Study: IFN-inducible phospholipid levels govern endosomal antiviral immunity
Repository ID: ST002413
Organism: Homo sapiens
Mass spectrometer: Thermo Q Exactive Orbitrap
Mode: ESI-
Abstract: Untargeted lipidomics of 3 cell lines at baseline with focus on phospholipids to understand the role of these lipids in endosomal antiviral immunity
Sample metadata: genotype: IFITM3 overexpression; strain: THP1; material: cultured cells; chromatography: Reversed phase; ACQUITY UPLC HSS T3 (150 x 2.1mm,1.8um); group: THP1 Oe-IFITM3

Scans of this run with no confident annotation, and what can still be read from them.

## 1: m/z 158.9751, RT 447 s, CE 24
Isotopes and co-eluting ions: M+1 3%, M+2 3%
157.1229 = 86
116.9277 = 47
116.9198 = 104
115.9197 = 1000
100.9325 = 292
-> Reads as inorganic or metal-containing ion. Confidence 0.80.

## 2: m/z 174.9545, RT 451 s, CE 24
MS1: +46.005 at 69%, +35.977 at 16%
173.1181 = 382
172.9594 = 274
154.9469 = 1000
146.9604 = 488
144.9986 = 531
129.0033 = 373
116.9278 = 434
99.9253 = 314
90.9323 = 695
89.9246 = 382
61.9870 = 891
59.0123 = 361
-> Reads as inorganic or metal-containing ion. Confidence 0.80.

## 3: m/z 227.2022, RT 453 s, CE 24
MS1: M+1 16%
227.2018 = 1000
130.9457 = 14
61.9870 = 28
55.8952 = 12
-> Ion formula probably C14H27O2-.

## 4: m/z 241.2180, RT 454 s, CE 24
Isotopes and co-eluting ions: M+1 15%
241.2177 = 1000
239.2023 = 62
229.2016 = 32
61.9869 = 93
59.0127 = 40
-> Ion formula probably C15H29O2-.

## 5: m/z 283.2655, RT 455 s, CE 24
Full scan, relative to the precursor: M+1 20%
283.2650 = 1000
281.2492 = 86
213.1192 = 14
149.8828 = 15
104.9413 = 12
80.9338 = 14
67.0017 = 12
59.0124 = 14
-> Ion formula probably C18H35O2-.

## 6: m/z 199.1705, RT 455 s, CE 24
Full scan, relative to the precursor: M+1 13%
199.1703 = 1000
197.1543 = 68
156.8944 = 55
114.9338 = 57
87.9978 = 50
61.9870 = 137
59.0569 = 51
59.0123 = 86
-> Ion formula probably C12H23O2-.

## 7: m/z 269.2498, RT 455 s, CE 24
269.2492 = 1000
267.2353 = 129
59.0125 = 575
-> The ion is C17H33O2-. This scan alone may not settle the call. The spectrum may be mixed.

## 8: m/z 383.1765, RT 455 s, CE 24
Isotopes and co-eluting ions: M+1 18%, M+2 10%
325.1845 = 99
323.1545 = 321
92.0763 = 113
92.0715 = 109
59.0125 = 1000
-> Neutral losses: C2H4O2 to 323.1545.

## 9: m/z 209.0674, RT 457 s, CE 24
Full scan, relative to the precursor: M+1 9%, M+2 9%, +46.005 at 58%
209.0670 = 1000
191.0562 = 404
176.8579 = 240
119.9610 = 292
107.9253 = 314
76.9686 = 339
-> Reads as inorganic or metal-containing ion. This scan alone may not settle the call. Confidence 0.78.

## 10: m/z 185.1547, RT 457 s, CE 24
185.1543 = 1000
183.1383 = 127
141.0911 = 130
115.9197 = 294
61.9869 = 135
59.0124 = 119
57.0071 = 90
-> Ion formula probably C11H21O2-. This scan alone may not settle the call. The spectrum may be mixed.

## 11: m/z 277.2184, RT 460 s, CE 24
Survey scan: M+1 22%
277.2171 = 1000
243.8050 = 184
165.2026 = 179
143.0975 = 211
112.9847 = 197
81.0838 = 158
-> Ion formula probably C18H29O2-.

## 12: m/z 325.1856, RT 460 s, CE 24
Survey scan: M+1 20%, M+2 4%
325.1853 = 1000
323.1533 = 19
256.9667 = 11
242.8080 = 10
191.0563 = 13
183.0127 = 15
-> Ion formula probably C18H29O3S-. This scan alone may not settle the call.

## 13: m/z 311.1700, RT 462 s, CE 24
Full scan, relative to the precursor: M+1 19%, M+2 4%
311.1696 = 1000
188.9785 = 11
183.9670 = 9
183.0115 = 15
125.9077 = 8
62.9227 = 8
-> Ion formula probably C17H27O3S-. This scan alone may not settle the call.

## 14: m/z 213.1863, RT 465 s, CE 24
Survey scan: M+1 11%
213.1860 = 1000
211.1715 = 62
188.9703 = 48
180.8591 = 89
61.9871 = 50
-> Ion formula probably C13H25O2-. This scan alone may not settle the call.

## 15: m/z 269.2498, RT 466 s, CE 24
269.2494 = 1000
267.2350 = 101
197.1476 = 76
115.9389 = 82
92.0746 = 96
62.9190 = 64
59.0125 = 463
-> C17H33O2-; most likely C17H34O2 as [M-H]-. No structure assigned. The spectrum may be mixed.

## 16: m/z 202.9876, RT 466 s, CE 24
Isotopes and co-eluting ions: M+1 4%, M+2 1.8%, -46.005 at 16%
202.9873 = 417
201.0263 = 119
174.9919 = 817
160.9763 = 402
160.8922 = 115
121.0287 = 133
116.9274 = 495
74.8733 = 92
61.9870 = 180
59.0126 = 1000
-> Neutral losses: CO to 174.9919, C2H2O to 160.9763.

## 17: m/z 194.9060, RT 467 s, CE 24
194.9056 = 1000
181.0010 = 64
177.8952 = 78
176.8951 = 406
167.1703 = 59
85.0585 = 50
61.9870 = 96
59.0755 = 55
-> Reads as inorganic or metal-containing ion. Confidence 0.80.

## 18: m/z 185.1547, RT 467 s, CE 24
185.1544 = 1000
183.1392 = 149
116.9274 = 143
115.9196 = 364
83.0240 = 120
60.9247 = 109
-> The ion is C11H21O2-. This scan alone may not settle the call. The spectrum may be mixed.

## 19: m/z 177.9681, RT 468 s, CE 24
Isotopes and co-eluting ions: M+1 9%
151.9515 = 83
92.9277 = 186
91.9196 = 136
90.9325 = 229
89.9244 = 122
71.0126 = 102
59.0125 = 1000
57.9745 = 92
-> Reads as inorganic or metal-containing ion. Confidence 0.80.

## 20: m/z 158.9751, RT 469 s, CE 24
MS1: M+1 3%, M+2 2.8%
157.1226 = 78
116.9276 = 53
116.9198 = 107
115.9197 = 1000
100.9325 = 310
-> Reads as inorganic or metal-containing ion. Confidence 0.80.

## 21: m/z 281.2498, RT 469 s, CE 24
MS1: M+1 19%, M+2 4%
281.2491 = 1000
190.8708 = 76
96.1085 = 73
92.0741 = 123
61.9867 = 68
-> Ion formula probably C18H33O2-. Possibly formed in the source.

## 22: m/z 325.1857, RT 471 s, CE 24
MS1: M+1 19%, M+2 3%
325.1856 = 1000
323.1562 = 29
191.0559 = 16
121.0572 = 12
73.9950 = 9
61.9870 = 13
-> Ion formula probably C18H29O3S-. This scan alone may not settle the call.
